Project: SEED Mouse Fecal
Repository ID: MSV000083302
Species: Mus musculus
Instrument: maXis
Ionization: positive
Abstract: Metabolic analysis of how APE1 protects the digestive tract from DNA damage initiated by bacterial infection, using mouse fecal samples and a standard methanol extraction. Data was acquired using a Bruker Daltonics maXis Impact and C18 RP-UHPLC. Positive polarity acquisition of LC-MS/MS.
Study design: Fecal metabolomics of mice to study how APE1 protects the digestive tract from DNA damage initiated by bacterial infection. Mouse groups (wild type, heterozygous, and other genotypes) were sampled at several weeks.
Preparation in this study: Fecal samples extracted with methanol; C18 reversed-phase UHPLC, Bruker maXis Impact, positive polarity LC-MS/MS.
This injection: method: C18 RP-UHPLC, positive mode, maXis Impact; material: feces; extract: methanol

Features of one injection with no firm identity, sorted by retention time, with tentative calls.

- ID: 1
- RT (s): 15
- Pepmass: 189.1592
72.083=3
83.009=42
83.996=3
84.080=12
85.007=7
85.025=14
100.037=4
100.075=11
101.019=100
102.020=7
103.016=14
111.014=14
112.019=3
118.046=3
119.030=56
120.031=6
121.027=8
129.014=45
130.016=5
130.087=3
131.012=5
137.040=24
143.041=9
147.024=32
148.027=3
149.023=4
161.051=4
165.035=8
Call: The ion is C9H21N2O2+. This scan alone may not settle the call. Some main peaks are unassigned, so the spectrum may be mixed.

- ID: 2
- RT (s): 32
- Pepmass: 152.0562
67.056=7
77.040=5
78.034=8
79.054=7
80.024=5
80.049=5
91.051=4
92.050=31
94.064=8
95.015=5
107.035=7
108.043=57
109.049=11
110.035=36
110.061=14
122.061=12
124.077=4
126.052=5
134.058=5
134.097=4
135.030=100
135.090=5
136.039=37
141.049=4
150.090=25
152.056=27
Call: The ion is C5H6N5O+. This scan alone may not settle the call. Estimated probability 0.96.
Annotated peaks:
  m/z 80.024 C3H2N3+ loss of C2H4N2O
  m/z 107.035 C4H3N4+ loss of CH3NO
  m/z 108.043 C4H4N4+•
  m/z 110.035 C4H4N3O+ loss of CH2N2
  m/z 135.030 C5H3N4O+ loss of NH3
  m/z 136.039 C5H4N4O+•
  m/z 152.056 precursor

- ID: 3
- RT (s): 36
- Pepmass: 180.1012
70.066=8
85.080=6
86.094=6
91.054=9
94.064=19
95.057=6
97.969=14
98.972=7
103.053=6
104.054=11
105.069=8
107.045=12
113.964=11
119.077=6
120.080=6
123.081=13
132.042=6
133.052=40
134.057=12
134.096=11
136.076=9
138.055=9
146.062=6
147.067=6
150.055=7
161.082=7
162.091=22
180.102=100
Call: C10H14NO2+; most likely C10H13NO2 as [M+H]+. No structure assigned. Estimated probability 0.78.
Annotated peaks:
  m/z 70.066 C4H8N+
  m/z 91.054 C7H7+ loss of C3H7NO2
  m/z 94.064 C6H8N+ loss of C4H6O2
  m/z 103.053 C8H7+ loss of C2H7NO2
  m/z 105.069 C8H9+ loss of C2H5NO2
  m/z 120.080 C8H10N+ loss of C2H4O2
  m/z 123.081 C8H11O+ loss of C2H3NO
  m/z 133.052 C8H7NO+•
  m/z 134.096 C9H12N+ loss of CH2O2
  m/z 136.076 C8H10NO+ loss of C2H4O
  m/z 138.055 C7H8NO2+ loss of C3H6
  m/z 147.067 C9H9NO+•
  m/z 150.055 C8H8NO2+ loss of C2H6
  m/z 162.091 C10H12NO+ loss of H2O
  m/z 180.102 precursor

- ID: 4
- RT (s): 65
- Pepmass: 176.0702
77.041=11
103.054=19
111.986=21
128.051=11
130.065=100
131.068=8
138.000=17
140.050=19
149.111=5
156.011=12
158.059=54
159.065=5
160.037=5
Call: C10H10NO2+; most likely C10H9NO2 as [M+H]+. No structure assigned. Likely class: Quinolines and derivatives. This scan alone may not settle the call. Estimated probability 0.93.
Annotated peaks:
  m/z 103.054 C8H7+ loss of C2H3NO2
  m/z 130.065 C9H8N+ loss of CH2O2
  m/z 140.050 C10H6N+ loss of 2 H2O
  m/z 158.059 C10H8NO+ loss of H2O
Chance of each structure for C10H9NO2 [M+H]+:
  4-hydroxy-3-methyl-1H-quinolin-2-one, Cc1c(O)c2ccccc2[nH]c1=O (0.31)
  7-hydroxy-8-methyl-1H-quinolin-2-one, Cc1c(O)ccc2ccc(=O)[nH]c12 (0.03)
  not listed (0.66)

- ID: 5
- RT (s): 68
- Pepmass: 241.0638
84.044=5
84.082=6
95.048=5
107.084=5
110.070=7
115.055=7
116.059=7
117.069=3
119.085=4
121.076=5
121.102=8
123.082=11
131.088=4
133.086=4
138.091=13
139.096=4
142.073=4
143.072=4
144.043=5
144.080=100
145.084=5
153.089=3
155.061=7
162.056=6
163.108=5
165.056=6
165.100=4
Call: Tentative composition C10H13N2O3S+. Estimated probability 0.54.
Annotated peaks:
  m/z 84.044 C4H6NO+
  m/z 84.082 C5H10N+
  m/z 95.048 C6H7O+
  m/z 107.084 C8H11+
  m/z 115.055 C9H7+
  m/z 119.085 C9H11+
  m/z 121.076 C7H9N2+
  m/z 121.102 C9H13+
  m/z 138.091 C8H12NO+
  m/z 144.080 C10H10N+ loss of H3NO3S
  m/z 155.061 C10H7N2+ loss of H6O3S
  m/z 162.056 C9H8NO2+ loss of CH5NOS

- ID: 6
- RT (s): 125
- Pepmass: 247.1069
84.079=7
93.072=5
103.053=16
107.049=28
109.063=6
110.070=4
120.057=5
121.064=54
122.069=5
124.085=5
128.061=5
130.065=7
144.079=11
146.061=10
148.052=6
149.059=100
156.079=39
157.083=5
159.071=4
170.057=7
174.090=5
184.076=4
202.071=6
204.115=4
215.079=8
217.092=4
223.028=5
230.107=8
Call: C13H15N2O3+; most likely C13H14N2O3 as [M+H]+. No structure assigned. Estimated probability 0.80.
Annotated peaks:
  m/z 103.053 C8H7+
  m/z 107.049 C7H7O+
  m/z 121.064 C8H9O+
  m/z 130.065 C9H8N+
  m/z 146.061 C9H8NO+
  m/z 149.059 C9H9O2+ loss of C4H6N2O
  m/z 174.090 C11H12NO+ loss of C2H3NO2
  m/z 184.076 C12H10NO+ loss of CH5NO2
Chance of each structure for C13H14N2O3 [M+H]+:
  Cc1cc(NC(=O)c2c(C)cc(O)cc2C)no1 (in silico) (0.10)
  Cc1cc(NC(=O)c2c(C)ccc(O)c2C)no1 (in silico) (0.05)
  not listed (0.85)

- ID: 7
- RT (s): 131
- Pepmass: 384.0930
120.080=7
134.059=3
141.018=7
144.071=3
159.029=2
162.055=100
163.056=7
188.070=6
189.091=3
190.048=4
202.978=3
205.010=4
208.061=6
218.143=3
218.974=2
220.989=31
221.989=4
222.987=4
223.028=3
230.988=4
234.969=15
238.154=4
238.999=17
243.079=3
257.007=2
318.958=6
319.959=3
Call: C16H18NO10+; most likely C16H17NO10 as [M+H]+. No structure assigned. This scan alone may not settle the call. Estimated probability 0.83.
Annotated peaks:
  m/z 120.080 C8H10N+
  m/z 141.018 C6H5O4+
  m/z 162.055 C9H8NO2+
  m/z 188.070 C11H10NO2+
  m/z 208.061 C10H10NO4+

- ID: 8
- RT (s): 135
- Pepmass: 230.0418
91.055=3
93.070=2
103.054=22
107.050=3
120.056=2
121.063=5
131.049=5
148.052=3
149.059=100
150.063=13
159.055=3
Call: Fragments with one fitting formula: 103.054 C8H7+. Formula candidates: C8H12N3OS2+ (60% of fragment height); C10H9NNaO4+ (75% of fragment height). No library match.

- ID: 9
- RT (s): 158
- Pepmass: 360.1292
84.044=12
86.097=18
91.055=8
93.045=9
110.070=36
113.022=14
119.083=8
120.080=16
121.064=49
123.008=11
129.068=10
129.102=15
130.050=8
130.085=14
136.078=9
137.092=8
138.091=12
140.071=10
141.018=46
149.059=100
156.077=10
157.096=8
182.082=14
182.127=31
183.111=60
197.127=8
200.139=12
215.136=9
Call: Fragments with one fitting formula: 140.071 C7H10NO2+, 130.050 C5H8NO3+, 86.097 C5H12N+, 84.044 C4H6NO+. Formula: undetermined. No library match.

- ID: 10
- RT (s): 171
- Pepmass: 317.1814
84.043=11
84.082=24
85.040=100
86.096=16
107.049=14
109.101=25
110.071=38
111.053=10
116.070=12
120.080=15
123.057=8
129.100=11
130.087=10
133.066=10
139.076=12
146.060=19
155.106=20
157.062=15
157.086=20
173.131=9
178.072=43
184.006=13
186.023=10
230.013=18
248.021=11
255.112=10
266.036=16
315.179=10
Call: Tentative composition C13H25N4O5+. The call may need more than this one scan. Estimated probability 0.62.
Annotated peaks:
  m/z 84.082 C5H10N+
  m/z 85.040 C3H5N2O+
  m/z 86.096 C5H12N+
  m/z 107.049 C7H7O+
  m/z 109.101 C8H13+
  m/z 110.071 C5H8N3+
  m/z 116.070 C5H10NO2+
  m/z 120.080 C8H10N+
  m/z 130.087 C6H12NO2+
  m/z 139.076 C8H11O2+
  m/z 146.060 C9H8NO+
  m/z 155.106 C9H15O2+
  m/z 157.062 C9H7N3+•
  m/z 157.086 C8H13O3+
Chance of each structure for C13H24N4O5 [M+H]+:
  Gln-Ala-Val, CC(NC(=O)C(N)CCC(N)=O)C(=O)NC(C(=O)O)C(C)C (0.30)
  not listed (0.70)

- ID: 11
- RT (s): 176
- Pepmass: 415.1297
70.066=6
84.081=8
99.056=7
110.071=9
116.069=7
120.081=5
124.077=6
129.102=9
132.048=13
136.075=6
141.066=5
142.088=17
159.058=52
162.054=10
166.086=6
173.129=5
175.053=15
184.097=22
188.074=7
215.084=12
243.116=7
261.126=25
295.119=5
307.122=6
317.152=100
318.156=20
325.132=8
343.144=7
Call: [M+H]+ of C14H27N2O8PS, probably CCC(=O)SCCNC(=O)CCNC(=O)C(O)C(C)(C)COP(=O)(O)O. Likely class: Carboxylic acids and derivatives. Estimated probability 0.72.
Annotated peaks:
  m/z 70.066 C4H8N+
  m/z 84.081 C5H10N+
  m/z 99.056 C4H7N2O+
  m/z 116.069 C5H10NO2+
  m/z 120.081 C8H10N+
  m/z 124.077 C7H10NO+
  m/z 129.102 C6H13N2O+
  m/z 132.048 C5H10NOS+ (*NCCSC(=O)CC)
  m/z 136.075 C8H10NO+
  m/z 159.058 C6H11N2OS+
  m/z 162.054 C9H8NO2+
  m/z 166.086 C9H12NO2+
  m/z 173.129 C8H17N2O2+
  m/z 184.097 C9H14NO3+
  m/z 188.074 C8H14NO2S+ (*CCC(=O)NCCSC(=O)CC)
  m/z 317.152 C14H25N2O4S+ (*CC(C)(C)C(O)C(=O)NCCC(=O)NCCSC(=O)CC)
Chance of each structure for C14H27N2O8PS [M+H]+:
  CCC(=O)SCCNC(=O)CCNC(=O)C(O)C(C)(C)COP(=O)(O)O (0.72)
  not listed (0.28)

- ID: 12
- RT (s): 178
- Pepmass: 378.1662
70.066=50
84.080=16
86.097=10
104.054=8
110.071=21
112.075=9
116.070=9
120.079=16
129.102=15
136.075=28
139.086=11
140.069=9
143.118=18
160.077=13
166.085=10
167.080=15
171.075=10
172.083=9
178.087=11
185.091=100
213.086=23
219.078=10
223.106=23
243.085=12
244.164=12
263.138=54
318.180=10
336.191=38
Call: C18H24N3O6+; most likely C18H23N3O6 as [M+H]+. No structure assigned. Estimated probability 0.77.
Annotated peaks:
  m/z 70.066 C4H8N+
  m/z 84.080 C5H10N+
  m/z 86.097 C5H12N+
  m/z 110.071 C5H8N3+
  m/z 112.075 C6H10NO+
  m/z 116.070 C5H10NO2+
  m/z 129.102 C6H13N2O+
  m/z 136.075 C8H10NO+
  m/z 139.086 C7H11N2O+
  m/z 143.118 C7H15N2O+
  m/z 166.085 C9H12NO2+
  m/z 185.091 C8H13N2O3+
  m/z 213.086 C9H13N2O4+
  m/z 223.106 C11H15N2O3+
  m/z 263.138 C14H19N2O3+
Chance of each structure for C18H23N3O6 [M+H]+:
  Pro-Asp-Phe, O=C(O)CC(NC(=O)C1CCCN1)C(=O)NC(Cc1ccccc1)C(=O)O (0.34)
  Asp-Pro-Phe, NC(CC(=O)O)C(=O)N1CCCC1C(=O)NC(Cc1ccccc1)C(=O)O (0.21)
  not listed (0.45)

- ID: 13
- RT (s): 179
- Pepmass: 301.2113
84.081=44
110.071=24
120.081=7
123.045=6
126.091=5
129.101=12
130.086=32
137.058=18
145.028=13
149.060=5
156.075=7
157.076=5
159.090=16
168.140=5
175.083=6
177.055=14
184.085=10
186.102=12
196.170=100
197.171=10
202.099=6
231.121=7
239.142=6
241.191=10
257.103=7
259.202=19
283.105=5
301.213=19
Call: C15H29N2O4+; most likely C15H28N2O4 as [M+H]+. No structure assigned. Likely class: Carboxylic acids and derivatives. Estimated probability 0.90.
Annotated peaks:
  m/z 84.081 C5H10N+
  m/z 120.081 C8H10N+
  m/z 126.091 C7H12NO+
  m/z 129.101 C6H13N2O+
  m/z 130.086 C6H12NO2+
  m/z 137.058 C8H9O2+
  m/z 145.028 C9H5O2+
  m/z 149.060 C9H9O2+
  m/z 157.076 C10H9N2+
  m/z 159.090 C10H11N2+
  m/z 186.102 C13H14O+•
  m/z 196.170 C12H22NO+
  m/z 241.191 C13H25N2O2+ loss of C2H4O2
  m/z 259.202 C13H27N2O3+ loss of C2H2O
  m/z 301.213 precursor
Chance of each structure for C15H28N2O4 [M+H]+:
  CCCCCCC(=O)NCCCCC(NC(C)=O)C(=O)O (in silico) (0.16)
  CCCCCCC(=O)NC(CCCCNC(C)=O)C(=O)O (in silico) (0.03)
  not listed (0.81)

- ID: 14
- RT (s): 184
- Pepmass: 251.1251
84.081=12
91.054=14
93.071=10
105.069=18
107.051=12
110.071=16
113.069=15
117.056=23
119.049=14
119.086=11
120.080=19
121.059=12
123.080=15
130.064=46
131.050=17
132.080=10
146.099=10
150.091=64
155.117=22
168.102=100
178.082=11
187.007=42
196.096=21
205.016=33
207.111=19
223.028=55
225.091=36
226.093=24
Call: Fragments with one fitting formula: 132.080 C9H10N+, 93.071 C7H9+, 84.081 C5H10N+. Formula: undetermined. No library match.

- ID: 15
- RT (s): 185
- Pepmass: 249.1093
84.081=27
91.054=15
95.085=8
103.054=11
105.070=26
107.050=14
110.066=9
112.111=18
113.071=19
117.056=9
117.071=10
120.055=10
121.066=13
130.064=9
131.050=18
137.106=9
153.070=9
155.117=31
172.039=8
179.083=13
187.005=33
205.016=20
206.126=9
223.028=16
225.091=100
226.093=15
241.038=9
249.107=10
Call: Fragments with one fitting formula: 130.064 C9H8N+, 121.066 C8H9O+, 113.071 C5H9N2O+, 112.111 C7H14N+, 107.050 C7H7O+, 105.070 C8H9+, 95.085 C7H11+, 91.054 C7H7+, 84.081 C5H10N+. Formula: undetermined. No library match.

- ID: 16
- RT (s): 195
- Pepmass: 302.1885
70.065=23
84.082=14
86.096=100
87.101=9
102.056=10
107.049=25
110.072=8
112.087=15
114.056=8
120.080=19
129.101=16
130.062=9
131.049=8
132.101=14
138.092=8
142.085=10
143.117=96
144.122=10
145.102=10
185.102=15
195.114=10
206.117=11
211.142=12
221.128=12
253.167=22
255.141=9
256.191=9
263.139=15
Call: Fragments with one fitting formula: 138.092 C8H12NO+, 120.080 C8H10N+, 114.056 C5H8NO2+, 107.049 C7H7O+, 102.056 C4H8NO2+, 86.096 C5H12N+, 70.065 C4H8N+. Formula: undetermined. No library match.

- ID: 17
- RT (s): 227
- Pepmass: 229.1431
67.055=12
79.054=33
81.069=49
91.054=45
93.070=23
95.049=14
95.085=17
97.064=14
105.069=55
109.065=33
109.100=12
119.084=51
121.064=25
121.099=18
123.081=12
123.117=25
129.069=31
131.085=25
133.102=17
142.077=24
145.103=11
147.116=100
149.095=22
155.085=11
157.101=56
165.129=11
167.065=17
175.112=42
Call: C12H21O4+; most likely C12H20O4 as [M+H]+. No structure assigned. Estimated probability 0.89.
Annotated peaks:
  m/z 67.055 C5H7+
  m/z 79.054 C6H7+
  m/z 81.069 C6H9+
  m/z 91.054 C7H7+
  m/z 93.070 C7H9+
  m/z 95.049 C6H7O+
  m/z 95.085 C7H11+
  m/z 97.064 C6H9O+
  m/z 105.069 C8H9+
  m/z 109.065 C7H9O+
  m/z 109.100 C8H13+
  m/z 119.084 C9H11+
  m/z 121.064 C8H9O+
  m/z 123.081 C8H11O+
  m/z 123.117 C9H15+
  m/z 129.069 C10H9+
  m/z 131.085 C10H11+ loss of C2H10O4
  m/z 142.077 C11H10+•
  m/z 147.116 C11H15+ loss of CH6O4
  m/z 149.095 C10H13O+ loss of C2H8O3
  m/z 157.101 C12H13+ loss of H8O4
  m/z 175.112 C12H15O+ loss of 3 H2O

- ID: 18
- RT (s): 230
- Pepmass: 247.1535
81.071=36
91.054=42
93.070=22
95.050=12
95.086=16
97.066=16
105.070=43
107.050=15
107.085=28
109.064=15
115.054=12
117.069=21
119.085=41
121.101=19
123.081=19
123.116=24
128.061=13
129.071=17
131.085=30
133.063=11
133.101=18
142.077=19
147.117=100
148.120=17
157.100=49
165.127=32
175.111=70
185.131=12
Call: Tentatively 5-hydroxydodecanedioic acid, O=C(O)CCCCCCC(O)CCCC(=O)O or a related isomer (C12H22O5, [M+H]+). Estimated probability 0.52.
Annotated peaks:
  m/z 81.071 C6H9+
  m/z 91.054 C7H7+
  m/z 93.070 C7H9+
  m/z 95.050 C6H7O+
  m/z 95.086 C7H11+
  m/z 97.066 C6H9O+
  m/z 105.070 C8H9+
  m/z 107.050 C7H7O+
  m/z 107.085 C8H11+
  m/z 109.064 C7H9O+
  m/z 115.054 C9H7+
  m/z 117.069 C9H9+
  m/z 119.085 C9H11+
  m/z 121.101 C9H13+
  m/z 123.081 C8H11O+
  m/z 123.116 C9H15+
  m/z 128.061 C10H8+•
  m/z 129.071 C10H9+
  m/z 131.085 C10H11+
  m/z 133.063 C9H9O+
  m/z 133.101 C10H13+
  m/z 142.077 C11H10+•
  m/z 147.117 C11H15+
  m/z 157.100 C12H13+ loss of H10O5
  m/z 165.127 C11H17O+ loss of CH6O4
  m/z 175.111 C12H15O+ loss of H8O4
Chance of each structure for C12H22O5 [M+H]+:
  6-hydroxydodecanedioic acid, O=C(O)CCCCCC(O)CCCCC(=O)O (0.30)
  5-hydroxydodecanedioic acid, O=C(O)CCCCCCC(O)CCCC(=O)O (0.15)
  3-hydroxydodecanedioic acid, O=C(O)CCCCCCCCC(O)CC(=O)O (0.09)
  not listed (0.46)

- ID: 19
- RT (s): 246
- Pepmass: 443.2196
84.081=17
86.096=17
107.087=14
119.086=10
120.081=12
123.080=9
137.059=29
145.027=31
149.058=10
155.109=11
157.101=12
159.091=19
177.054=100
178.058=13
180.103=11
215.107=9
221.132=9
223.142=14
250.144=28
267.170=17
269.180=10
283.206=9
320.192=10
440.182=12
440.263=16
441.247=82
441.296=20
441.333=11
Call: Tentative composition C24H31N2O6+. This scan alone may not settle the call. Estimated probability 0.74.
Annotated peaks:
  m/z 84.081 C5H10N+
  m/z 86.096 C5H12N+
  m/z 119.086 C9H11+
  m/z 120.081 C8H10N+
  m/z 123.080 C8H11O+
  m/z 137.059 C8H9O2+
  m/z 145.027 C9H5O2+
  m/z 157.101 C12H13+
  m/z 159.091 C10H11N2+
  m/z 177.054 C10H9O3+
  m/z 180.103 C10H14NO2+
  m/z 215.107 C14H15O2+
  m/z 221.132 C17H17+
  m/z 223.142 C12H19N2O2+
  m/z 250.144 C14H20NO3+
  m/z 267.170 C14H23N2O3+
  m/z 283.206 C20H27O+
